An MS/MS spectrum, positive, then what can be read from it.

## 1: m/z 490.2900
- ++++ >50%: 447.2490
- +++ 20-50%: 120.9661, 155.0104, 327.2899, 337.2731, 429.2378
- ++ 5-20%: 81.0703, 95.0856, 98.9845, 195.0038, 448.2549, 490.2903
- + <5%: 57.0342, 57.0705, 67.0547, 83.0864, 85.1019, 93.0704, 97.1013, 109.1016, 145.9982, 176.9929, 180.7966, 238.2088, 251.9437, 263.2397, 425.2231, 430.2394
Likely formula C22H46NO7P ([M+Na]+, ion C22H46NNaO7P+). Likely class: Glycerophospholipids. tR 391 s.
Peak formulas, by exact mass: 490.2903: C22H46NNaO7P+ precursor; 447.2490: C20H41NaO7P+; 429.2378: C20H39NaO6P+; 327.2899: C20H39O3+; 195.0038: C3H9NaO6P+; 95.0856: C7H11+; 81.0703: C6H9+

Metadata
Source: Mus musculus
Mass spectrometer: Q Exactive
Preparation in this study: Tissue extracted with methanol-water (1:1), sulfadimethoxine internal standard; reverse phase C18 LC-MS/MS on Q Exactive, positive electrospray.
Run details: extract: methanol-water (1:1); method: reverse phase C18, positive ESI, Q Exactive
Project: ABX 3D Mouse Plates 1-16
